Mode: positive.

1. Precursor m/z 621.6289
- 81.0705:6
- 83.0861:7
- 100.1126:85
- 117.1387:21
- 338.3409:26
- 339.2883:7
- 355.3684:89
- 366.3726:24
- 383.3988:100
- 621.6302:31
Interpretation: Likely formula C40H80N2O2 ([M+H]+, ion C40H81N2O2+). Observed at 1352 s.

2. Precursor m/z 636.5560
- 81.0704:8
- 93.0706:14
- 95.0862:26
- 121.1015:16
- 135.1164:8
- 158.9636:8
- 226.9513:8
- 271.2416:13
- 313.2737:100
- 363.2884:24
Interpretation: Composition C39H74NO5+; not identified further. Observed at 1354 s.

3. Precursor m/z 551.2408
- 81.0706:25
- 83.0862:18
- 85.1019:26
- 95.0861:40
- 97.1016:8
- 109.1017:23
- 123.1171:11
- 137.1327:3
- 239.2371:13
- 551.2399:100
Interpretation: By mass alone: 137.1327 C10H17+, 123.1171 C9H15+, 109.1017 C8H13+, 97.1016 C7H13+, 95.0861 C7H11+, 85.1019 C6H13+, 83.0862 C6H11+, 81.0706 C6H9+. Observed at 1354 s.

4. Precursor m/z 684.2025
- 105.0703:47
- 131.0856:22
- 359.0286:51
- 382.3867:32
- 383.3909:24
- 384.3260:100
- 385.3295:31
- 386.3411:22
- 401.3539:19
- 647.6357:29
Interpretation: By mass alone: 131.0856 C10H11+, 105.0703 C8H9+. Observed at 1354 s.

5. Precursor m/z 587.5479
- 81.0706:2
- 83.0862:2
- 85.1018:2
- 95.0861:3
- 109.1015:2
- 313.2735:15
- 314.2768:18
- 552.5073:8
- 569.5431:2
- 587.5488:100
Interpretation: Composition C36H72N2NaO2+; not identified further. This ion alone may not settle the call. Observed at 1359 s.

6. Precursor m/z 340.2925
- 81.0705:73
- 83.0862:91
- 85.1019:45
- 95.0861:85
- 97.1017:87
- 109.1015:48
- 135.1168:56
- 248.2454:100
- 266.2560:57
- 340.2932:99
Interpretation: Composition C21H39O3+; not identified further. Likely class: Glycerolipids. What was isolated is the M+1 isotope of that ion. Observed at 1372 s.

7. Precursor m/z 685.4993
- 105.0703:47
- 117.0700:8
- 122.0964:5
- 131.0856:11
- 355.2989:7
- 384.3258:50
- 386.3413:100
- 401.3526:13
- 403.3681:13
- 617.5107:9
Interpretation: By mass alone: 131.0856 C10H11+, 122.0964 C8H12N+, 117.0700 C9H9+, 105.0703 C8H9+. Formula candidates: C37H69N2O9+ (score 0.36, explains 85%). Observed at 1376 s.

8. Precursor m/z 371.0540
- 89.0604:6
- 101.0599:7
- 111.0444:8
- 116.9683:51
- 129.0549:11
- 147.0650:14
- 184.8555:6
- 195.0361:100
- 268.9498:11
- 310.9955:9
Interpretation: Likely metal adduct ion. Observed at 1379 s.

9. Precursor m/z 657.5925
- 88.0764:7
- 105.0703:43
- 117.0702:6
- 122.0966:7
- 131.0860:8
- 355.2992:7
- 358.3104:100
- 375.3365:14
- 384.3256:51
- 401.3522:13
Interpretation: Best ion formula, uncertain: C42H77N2O3+. Observed at 1385 s.

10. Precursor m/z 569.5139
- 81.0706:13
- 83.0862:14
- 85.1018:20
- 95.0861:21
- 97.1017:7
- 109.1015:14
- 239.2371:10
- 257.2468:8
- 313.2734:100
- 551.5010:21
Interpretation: Composition C35H69O5+; not identified further. Observed at 1388 s.

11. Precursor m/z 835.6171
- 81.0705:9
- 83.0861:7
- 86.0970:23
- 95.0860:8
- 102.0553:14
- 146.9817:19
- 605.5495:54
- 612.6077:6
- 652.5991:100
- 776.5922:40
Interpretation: By mass alone: 102.0553 C4H8NO2+, 95.0860 C7H11+, 86.0970 C5H12N+, 83.0861 C6H11+, 81.0705 C6H9+. Commonly read as 86.0970 (leucine or isoleucine immonium), though other structures fit. Observed at 1388 s.

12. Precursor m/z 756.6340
- 83.0862:19 [C6H11+]
- 95.0861:24 [C7H11+]
- 97.1017:29 [C7H13+]
- 109.1015:19 [C8H13+]
- 125.0962:44 [C8H13O+]
- 189.1120:40 [C9H17O4+]
- 227.1274:100
- 483.3671:80
- 551.5039:44 [C35H67O4+]
- 721.5948:15
Interpretation: Composition C44H86NO8+; not identified further. Likely class: Glycerolipids. Observed at 1392 s.

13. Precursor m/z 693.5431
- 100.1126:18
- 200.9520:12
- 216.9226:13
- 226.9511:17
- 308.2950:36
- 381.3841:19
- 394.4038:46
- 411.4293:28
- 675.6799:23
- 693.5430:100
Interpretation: By mass alone: 100.1126 C6H14N+. Observed at 1393 s.

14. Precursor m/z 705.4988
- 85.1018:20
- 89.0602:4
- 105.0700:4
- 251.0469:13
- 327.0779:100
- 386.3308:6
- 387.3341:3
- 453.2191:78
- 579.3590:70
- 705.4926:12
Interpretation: Best ion formula, uncertain: C45H70O4P+. Observed at 1393 s.

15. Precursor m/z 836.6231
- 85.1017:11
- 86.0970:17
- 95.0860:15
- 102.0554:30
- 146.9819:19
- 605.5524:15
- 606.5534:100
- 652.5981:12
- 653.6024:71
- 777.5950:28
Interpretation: By mass alone: 102.0554 C4H8NO2+, 95.0860 C7H11+, 86.0970 C5H12N+, 85.1017 C6H13+. Commonly read as 86.0970 (leucine or isoleucine immonium), though other structures fit. Observed at 1393 s.

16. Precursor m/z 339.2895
- 81.0706:65 [C6H9+]
- 83.0862:92 [C6H11+]
- 85.1018:52 [C6H13+]
- 95.0861:80 [C7H11+]
- 97.1017:82 [C7H13+]
- 121.1014:67 [C9H13+]
- 135.1168:90 [C10H15+]
- 149.1325:71 [C11H17+]
- 247.2419:100
- 265.2525:69
Interpretation: Composition C21H39O3+; not identified further. Likely class: Glycerolipids. May be an in-source fragment. Observed at 1397 s.

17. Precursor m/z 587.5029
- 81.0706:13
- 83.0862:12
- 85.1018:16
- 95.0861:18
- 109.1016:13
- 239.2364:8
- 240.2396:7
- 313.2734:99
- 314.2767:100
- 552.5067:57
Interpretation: Best ion formula, uncertain: C38H67O4+. This spectrum alone may not be enough to confirm it. Observed at 1406 s.

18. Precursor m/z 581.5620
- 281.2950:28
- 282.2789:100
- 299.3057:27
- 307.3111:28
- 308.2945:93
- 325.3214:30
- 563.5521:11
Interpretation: Likely formula C36H72N2O3 ([M+H]+, ion C36H73N2O3+). Observed at 1407 s.

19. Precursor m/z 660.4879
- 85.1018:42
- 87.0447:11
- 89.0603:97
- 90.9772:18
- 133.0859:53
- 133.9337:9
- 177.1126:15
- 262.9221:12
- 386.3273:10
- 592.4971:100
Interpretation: By mass alone: 89.0603 C4H9O2+, 87.0447 C4H7O2+, 85.1018 C6H13+. Commonly read as 89.0603 (polyethylene glycol unit), though other structures fit. Observed at 1407 s.

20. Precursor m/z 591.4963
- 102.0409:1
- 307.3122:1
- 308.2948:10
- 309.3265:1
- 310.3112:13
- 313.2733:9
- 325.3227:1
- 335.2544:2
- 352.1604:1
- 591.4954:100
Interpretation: Composition C35H68NaO5+; not identified further. This ion alone may not settle the call. Observed at 1410 s.

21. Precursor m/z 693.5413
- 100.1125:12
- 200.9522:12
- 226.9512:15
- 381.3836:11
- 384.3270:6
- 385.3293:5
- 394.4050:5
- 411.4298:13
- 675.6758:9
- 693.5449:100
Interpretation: By mass alone: 100.1125 C6H14N+. Observed at 1430 s.

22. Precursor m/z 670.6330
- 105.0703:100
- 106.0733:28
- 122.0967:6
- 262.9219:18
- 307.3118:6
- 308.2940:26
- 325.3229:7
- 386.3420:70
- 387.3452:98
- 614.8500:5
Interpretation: Best ion formula, uncertain: C44H81N2O2+. What was isolated is the M+1 isotope of that ion. Observed at 1434 s.

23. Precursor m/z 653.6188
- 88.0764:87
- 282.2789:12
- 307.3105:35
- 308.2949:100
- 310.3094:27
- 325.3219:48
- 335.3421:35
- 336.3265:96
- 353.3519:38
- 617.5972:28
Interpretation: Best ion formula, uncertain: C40H81N2O4+. Observed at 1442 s.

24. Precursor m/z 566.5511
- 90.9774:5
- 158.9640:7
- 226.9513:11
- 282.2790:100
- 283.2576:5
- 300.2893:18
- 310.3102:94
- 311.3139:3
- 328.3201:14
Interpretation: Best ion formula, uncertain: C36H72NO3+. This scan alone may not settle the call. Observed at 1443 s.

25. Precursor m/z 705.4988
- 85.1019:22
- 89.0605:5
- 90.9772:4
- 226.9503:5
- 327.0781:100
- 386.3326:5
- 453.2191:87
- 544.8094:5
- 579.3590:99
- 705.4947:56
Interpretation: Best ion formula, uncertain: C45H70O4P+. Observed at 1448 s.

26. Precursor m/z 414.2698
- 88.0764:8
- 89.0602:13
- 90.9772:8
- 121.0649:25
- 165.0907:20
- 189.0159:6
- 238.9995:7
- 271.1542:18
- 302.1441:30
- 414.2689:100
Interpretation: By mass alone: 121.0649 C8H9O+, 89.0602 C4H9O2+, 88.0764 C4H10NO+. Commonly read as 89.0602 (polyethylene glycol unit), though other structures fit. Observed at 1449 s.

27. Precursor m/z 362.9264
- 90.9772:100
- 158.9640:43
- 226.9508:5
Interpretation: Probably not a sample metabolite as such: salt cluster ion, C5H5O10Na6+. Observed at 1449 s.

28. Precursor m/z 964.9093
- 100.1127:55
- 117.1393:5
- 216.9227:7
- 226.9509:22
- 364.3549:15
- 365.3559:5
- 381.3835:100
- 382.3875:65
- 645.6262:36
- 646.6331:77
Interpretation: By mass alone: 117.1393 C6H17N2+, 100.1127 C6H14N+. Observed at 1456 s.

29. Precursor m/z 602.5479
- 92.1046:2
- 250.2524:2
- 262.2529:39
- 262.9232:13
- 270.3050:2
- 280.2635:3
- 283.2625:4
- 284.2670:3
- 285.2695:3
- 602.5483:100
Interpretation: Composition C37H73NNaO3+; not identified further. This ion alone may not settle the call. Observed at 1458 s.

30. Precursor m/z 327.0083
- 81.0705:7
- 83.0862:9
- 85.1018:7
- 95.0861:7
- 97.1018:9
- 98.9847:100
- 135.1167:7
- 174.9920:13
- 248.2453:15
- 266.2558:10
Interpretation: Likely formula C9H18Cl3O4P ([M+H]+, ion C9H19Cl3O4P+). Observed at 1471 s.

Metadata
Sample origin: Homo sapiens
Instrument: Exactive (Thermo Scientific)
Preparation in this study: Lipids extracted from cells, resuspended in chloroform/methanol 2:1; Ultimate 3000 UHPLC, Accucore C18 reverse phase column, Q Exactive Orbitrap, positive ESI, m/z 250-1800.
Strain: HepG2
Material: hepatoma cells
Extract: chloroform/methanol
Treatment: palmitate
Title: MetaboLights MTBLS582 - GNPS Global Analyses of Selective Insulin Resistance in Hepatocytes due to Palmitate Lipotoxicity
Tags: Homo sapiens
Accession: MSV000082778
